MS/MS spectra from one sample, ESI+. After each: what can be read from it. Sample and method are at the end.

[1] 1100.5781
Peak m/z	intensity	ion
1100.5762	999	C55H78N11O13+ precursor
594.3239	494
365.2180	370
337.2235	182	C17H29N4O3+
230.1134	154	C9H16N3O4+
595.3273	133
838.4447	98
609.3381	81
245.1286	79	C14H17N2O2+
366.2217	69
360.1917	68
263.1385	67	C14H19N2O3+
217.1337	49	C13H17N2O+
440.2487	38
Assignment: Ion formula C55H78N11O13+; adduct and structure open. Likely class: Carboxylic acids and derivatives. Confidence 0.98. Retention time: 375 s.

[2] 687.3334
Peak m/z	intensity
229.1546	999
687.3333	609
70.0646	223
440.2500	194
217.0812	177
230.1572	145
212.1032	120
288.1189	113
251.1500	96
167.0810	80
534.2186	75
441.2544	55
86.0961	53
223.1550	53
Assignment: Small ions: 86.0961 C5H12N+, 70.0646 C4H8N+. Possible markers: 70.0646 (proline immonium). Retention time: 377 s.

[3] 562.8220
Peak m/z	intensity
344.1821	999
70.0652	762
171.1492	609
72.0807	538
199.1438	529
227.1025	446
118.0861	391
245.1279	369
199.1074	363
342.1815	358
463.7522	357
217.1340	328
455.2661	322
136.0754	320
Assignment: Small ions: 171.1492 C9H19N2O+, 136.0754 C8H10NO+, 118.0861 C5H12NO2+, 72.0807 C4H10N+, 70.0652 C4H8N+. Possible markers: 136.0754 (tyrosine immonium), 70.0652 (proline immonium). Retention time: 378 s.

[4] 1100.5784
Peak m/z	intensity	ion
1100.5776	999	C55H78N11O13+ precursor
594.3250	478
365.2183	356
337.2235	173	C17H29N4O3+
230.1136	146
595.3275	143
609.3395	91
838.4459	91
245.1281	72	C14H17N2O2+
366.2217	61
360.1914	59
263.1384	51	C14H19N2O3+
839.4473	50
871.4696	46
Assignment: Ion formula C55H78N11O13+; adduct and structure open. Confidence 0.98. Retention time: 373 s.

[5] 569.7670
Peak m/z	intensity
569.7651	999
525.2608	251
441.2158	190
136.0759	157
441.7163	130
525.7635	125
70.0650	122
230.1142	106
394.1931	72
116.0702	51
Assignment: Small ions: 136.0759 C8H10NO+, 116.0702 C5H10NO2+, 70.0650 C4H8N+. Possible markers: 136.0759 (tyrosine immonium), 70.0650 (proline immonium). Retention time: 373 s.

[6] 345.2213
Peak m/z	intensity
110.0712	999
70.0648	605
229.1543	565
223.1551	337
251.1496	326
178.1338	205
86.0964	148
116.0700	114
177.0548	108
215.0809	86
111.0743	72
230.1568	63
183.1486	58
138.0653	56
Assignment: Small ions: 116.0700 C5H10NO2+, 110.0712 C5H8N3+, 86.0964 C5H12N+, 70.0648 C4H8N+. Possible markers: 110.0712 (histidine immonium), 70.0648 (proline immonium). Retention time: 374 s.

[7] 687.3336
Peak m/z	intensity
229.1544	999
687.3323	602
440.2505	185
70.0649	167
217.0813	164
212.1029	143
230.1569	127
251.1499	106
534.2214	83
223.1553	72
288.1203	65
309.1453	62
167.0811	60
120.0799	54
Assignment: Small ions: 167.0811 C8H11N2O2+, 70.0649 C4H8N+. Possible markers: 70.0649 (proline immonium). Retention time: 376 s.

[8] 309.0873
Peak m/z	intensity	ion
263.0818	999	C16H11N2O2+ (loss of CH2O2)
309.0875	555	C17H13N2O4+ precursor
206.0831	275	C14H10N2+•
291.0768	214	C17H11N2O3+ (loss of H2O)
264.0846	193
207.0899	150
235.0862	117	C15H11N2O+ (loss of C2H2O3)
205.0759	71	C14H9N2+
234.0786	63
217.0757	59	C15H9N2+ (loss of C2H4O4)
281.0916	55	C16H13N2O3+ (loss of CO)
180.0808	50	C13H10N+
232.0631	49
292.0783	35
Assignment: [M+H]+ of C17H12N2O4, probably Flazin, O=C(O)c1cc2c([nH]c3ccccc32)c(-c2ccc(CO)o2)n1. Confidence 0.81. Retention time: 377 s.
Possible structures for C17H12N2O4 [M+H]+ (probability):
- Flazin, O=C(O)c1cc2c([nH]c3ccccc32)c(-c2ccc(CO)o2)n1 0.81
- not listed 0.19

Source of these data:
MS platform: impact
Sample: run type: blank
Title: Burkholderia trimethoprim LB
Repository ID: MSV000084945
